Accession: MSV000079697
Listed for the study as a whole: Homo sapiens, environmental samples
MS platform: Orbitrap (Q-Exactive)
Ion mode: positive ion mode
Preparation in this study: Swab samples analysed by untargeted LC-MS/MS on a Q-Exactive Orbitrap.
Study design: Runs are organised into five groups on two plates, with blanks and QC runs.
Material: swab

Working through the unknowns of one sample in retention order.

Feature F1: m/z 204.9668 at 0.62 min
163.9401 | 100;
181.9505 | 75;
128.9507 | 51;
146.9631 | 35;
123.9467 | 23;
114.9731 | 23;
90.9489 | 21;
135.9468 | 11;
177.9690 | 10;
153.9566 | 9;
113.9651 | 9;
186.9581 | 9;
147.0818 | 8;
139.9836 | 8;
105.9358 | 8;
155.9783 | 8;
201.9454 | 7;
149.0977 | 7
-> Likely inorganic or metal-containing ion.

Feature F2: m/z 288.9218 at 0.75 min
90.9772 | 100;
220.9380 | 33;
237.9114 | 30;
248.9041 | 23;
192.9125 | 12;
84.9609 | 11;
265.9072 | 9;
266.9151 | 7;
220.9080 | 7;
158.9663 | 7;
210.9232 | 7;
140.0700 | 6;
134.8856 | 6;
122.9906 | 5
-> Likely inorganic or metal-containing ion.

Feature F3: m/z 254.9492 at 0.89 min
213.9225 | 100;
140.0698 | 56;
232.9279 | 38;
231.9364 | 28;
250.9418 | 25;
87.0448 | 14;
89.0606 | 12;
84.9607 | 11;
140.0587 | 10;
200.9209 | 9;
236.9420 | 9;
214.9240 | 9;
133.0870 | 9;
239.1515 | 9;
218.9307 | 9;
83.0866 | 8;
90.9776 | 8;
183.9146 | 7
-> Likely inorganic or metal-containing ion.

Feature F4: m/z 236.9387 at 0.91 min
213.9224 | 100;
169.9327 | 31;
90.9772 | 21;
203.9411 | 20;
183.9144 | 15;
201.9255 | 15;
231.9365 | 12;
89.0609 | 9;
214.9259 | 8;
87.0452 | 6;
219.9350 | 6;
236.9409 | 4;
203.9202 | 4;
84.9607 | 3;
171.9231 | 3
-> Likely inorganic or metal-containing ion.

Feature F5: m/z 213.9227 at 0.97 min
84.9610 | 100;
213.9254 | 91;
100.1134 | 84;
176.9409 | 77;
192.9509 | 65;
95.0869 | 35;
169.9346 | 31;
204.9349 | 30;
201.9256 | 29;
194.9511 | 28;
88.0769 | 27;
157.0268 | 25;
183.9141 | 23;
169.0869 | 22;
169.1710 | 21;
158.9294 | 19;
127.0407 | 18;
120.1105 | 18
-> Likely inorganic or metal-containing ion.

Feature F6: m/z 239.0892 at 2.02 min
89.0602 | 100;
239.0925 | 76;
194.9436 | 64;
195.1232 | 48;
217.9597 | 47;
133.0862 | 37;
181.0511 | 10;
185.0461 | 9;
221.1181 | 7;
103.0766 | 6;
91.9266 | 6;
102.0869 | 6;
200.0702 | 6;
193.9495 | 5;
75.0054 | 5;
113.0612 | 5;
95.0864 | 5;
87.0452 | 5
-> Low-mass fragments fit 133.0862 C6H13O3+, 89.0602 C4H9O2+.

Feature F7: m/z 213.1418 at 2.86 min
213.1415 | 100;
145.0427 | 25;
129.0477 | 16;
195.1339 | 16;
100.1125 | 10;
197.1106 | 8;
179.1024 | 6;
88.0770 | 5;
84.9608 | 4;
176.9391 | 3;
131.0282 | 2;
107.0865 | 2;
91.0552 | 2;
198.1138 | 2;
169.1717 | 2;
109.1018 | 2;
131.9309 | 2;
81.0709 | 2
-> Low-mass fragments fit 109.1018 C8H13+, 100.1125 C6H14N+.

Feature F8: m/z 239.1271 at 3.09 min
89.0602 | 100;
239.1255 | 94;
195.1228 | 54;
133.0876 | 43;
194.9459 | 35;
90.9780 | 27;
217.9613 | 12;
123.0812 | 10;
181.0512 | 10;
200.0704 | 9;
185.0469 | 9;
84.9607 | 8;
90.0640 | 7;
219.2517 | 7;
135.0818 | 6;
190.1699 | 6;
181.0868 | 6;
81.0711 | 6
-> Low-mass fragments fit 123.0812 C8H11O+, 89.0602 C4H9O2+.

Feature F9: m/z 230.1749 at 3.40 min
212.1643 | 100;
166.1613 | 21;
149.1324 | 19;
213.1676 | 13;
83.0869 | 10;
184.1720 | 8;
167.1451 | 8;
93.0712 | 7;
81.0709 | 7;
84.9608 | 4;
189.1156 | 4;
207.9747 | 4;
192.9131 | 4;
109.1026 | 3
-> The ion is C12H24NO3+. This scan alone may not settle the call.
Peaks: m/z 212.1643 C12H22NO2+ loss of H2O; m/z 149.1324 C11H17+ loss of CH7NO3; m/z 81.0709 C6H9+

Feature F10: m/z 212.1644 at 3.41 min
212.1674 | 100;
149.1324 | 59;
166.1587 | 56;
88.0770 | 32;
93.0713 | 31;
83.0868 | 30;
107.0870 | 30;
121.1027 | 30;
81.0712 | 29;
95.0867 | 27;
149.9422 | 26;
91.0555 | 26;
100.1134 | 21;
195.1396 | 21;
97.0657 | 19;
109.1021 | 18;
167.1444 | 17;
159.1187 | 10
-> Losses from the precursor: CH3NO to 167.1444, CH2O2 to 166.1587. Low-mass fragments fit 149.1324 C11H17+, 109.1021 C8H13+.

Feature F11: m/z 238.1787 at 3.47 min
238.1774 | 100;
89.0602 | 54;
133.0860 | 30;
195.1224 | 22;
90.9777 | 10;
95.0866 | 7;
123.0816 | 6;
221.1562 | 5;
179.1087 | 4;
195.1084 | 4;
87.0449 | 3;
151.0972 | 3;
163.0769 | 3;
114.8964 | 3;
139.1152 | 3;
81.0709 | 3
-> Tentative composition C12H25NNaO2+. Another ion of the same compound would help confirm this.
Peaks: m/z 238.1774 C12H25NNaO2+ precursor; m/z 123.0816 C8H11O+; m/z 95.0866 C7H11+; m/z 87.0449 C4H7O2+; m/z 81.0709 C6H9+

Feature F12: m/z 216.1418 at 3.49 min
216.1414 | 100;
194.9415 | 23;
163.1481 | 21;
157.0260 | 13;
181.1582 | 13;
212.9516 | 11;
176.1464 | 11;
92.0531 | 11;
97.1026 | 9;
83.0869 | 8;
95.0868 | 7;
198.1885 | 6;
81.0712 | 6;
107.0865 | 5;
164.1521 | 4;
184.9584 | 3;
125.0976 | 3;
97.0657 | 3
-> Unassigned.

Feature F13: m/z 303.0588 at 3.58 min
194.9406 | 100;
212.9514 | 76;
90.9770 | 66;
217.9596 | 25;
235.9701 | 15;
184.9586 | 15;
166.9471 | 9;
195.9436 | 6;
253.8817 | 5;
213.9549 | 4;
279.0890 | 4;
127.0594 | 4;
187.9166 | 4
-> Likely inorganic or metal-containing ion.

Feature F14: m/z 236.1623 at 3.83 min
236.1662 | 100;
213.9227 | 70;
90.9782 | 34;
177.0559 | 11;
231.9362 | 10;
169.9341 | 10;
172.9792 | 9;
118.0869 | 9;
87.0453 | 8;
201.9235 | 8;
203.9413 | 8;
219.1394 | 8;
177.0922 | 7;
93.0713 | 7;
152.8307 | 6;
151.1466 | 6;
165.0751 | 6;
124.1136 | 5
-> Likely inorganic or metal-containing ion.

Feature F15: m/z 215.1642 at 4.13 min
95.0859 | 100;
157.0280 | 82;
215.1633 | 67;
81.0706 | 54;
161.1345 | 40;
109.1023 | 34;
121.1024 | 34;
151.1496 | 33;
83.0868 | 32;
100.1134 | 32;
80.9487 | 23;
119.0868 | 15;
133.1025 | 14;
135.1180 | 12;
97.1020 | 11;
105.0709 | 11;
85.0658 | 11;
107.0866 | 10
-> C12H23O3+; most likely C12H22O3 as [M+H]+. No structure assigned. This scan alone may not settle the call.
Peaks: m/z 215.1633 C12H23O3+ precursor; m/z 135.1180 C10H15+ loss of C2H8O3; m/z 133.1025 C10H13+ loss of C2H10O3; m/z 121.1024 C9H13+ loss of C3H10O3; m/z 119.0868 C9H11+ loss of C3H12O3; m/z 109.1023 C8H13+; m/z 107.0866 C8H11+; m/z 105.0709 C8H9+; m/z 97.1020 C7H13+; m/z 95.0859 C7H11+; m/z 85.0658 C5H9O+; m/z 81.0706 C6H9+

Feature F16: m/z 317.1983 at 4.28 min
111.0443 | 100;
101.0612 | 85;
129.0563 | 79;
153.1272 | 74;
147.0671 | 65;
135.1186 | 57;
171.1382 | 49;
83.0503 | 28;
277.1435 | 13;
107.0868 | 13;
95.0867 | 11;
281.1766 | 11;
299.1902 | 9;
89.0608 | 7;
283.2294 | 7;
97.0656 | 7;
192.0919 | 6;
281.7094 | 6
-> Low-mass fragments fit 171.1382 C10H19O2+, 147.0671 C7H7N4+, 111.0443 C6H7O2+, 97.0656 C6H9O+.

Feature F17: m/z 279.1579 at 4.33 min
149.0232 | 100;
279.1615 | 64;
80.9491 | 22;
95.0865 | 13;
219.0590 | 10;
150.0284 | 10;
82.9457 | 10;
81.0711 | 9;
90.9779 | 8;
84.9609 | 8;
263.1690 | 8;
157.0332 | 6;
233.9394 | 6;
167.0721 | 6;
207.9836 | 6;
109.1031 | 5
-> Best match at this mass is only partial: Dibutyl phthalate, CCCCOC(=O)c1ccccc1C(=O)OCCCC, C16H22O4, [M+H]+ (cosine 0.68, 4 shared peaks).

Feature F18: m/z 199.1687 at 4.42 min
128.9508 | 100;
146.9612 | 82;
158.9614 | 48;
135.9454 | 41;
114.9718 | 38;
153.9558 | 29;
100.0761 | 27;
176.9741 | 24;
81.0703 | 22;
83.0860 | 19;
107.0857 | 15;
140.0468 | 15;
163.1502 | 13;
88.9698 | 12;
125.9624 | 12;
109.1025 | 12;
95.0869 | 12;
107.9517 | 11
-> Tentative composition C12H23O2+. Much of the strong signal is not assigned to this ion.

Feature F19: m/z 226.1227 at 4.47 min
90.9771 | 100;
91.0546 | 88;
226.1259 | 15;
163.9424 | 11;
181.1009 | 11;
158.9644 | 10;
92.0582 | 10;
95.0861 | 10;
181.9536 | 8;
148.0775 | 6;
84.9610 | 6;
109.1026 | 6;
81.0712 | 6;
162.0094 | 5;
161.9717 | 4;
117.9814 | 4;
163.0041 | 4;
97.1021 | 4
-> Tentative composition C15H16NO+. Much of the strong signal is not assigned to this ion.

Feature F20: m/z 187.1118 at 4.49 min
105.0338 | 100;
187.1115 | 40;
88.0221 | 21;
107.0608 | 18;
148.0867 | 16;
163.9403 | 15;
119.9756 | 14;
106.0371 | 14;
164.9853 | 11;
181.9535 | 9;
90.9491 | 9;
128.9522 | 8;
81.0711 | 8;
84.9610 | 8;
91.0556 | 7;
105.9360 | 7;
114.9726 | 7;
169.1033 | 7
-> C13H15O+; most likely C13H14O as [M+H]+. No structure assigned.

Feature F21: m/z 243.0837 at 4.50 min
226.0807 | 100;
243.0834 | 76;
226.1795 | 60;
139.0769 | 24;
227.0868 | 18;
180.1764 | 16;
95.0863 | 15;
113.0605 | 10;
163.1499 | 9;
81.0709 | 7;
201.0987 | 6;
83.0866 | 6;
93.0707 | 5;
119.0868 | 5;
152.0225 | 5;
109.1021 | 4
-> Low-mass fragments fit 113.0605 C6H9O2+.

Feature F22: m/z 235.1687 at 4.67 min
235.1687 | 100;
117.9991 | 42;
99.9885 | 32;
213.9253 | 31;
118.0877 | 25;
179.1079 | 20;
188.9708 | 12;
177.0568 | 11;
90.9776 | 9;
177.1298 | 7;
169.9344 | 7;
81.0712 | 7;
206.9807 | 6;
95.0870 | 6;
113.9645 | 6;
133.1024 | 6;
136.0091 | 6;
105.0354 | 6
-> The ion is C15H23O2+. This scan alone may not settle the call.

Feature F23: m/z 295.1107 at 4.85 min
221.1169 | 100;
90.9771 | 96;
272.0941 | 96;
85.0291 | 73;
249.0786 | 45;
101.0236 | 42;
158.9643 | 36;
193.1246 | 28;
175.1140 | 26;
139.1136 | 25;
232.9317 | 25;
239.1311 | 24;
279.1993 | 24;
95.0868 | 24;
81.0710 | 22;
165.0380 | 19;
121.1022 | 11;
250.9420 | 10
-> Low-mass fragments fit 101.0236 C4H5O3+, 85.0291 C4H5O2+.

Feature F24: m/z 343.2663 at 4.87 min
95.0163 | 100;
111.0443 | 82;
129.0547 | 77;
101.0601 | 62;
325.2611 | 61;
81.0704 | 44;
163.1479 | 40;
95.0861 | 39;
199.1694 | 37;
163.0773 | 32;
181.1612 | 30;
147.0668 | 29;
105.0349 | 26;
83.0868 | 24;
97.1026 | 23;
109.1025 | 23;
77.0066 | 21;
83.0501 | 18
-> Low-mass fragments fit 129.0547 C6H9O3+, 111.0443 C6H7O2+, 101.0601 C5H9O2+, 95.0861 C7H11+, 81.0704 C6H9+.

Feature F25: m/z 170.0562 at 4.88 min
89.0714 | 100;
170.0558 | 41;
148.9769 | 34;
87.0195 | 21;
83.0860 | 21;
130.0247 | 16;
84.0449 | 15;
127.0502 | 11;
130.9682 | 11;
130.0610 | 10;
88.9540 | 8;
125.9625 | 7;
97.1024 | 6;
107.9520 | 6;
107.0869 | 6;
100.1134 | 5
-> Tentative composition C6H8N3O3+. This spectrum alone may not be enough to confirm it. Much of the strong signal is not assigned to this ion.
